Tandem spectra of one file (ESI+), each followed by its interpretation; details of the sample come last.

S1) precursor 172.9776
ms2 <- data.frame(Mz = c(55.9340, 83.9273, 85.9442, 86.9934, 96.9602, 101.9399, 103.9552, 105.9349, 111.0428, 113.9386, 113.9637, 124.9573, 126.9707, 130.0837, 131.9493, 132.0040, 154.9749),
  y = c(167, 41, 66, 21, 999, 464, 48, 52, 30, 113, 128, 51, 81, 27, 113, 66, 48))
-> Likely inorganic or metal-containing ion. tR 52 s.

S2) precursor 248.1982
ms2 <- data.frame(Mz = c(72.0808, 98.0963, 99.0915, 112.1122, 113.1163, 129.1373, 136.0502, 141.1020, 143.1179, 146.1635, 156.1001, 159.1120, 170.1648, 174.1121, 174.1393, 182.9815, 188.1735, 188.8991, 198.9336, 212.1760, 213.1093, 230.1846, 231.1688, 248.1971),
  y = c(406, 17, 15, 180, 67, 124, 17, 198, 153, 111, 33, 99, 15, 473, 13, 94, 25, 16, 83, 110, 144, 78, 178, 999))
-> Ion formula probably C11H26N3O3+. tR 52 s.
Assigned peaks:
72.0808: C4H10N+
112.1122: C7H14N+
129.1373: C7H17N2+
143.1179: C7H15N2O+
159.1120: C7H15N2O2+ (loss of C4H11NO)
174.1121: C8H16NO3+ (loss of C3H10N2)
212.1760: C11H22N3O+ (loss of 2 H2O)
230.1846: C11H24N3O2+ (loss of H2O)
231.1688: C11H23N2O3+ (loss of NH3)
248.1971: C11H26N3O3+ (precursor)

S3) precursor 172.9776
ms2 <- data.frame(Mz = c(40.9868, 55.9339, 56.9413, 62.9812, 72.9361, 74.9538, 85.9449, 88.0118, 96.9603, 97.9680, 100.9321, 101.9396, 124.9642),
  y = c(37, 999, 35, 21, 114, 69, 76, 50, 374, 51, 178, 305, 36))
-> Likely inorganic or metal-containing ion. tR 52 s.

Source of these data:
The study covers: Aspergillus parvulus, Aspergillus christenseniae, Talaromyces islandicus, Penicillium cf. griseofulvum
Instrument: 6545 Q-TOF LC/MS
Study: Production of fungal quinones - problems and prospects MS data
Tags: Penicillium, quinones, toluquinone, terreic acid, anthraquinones
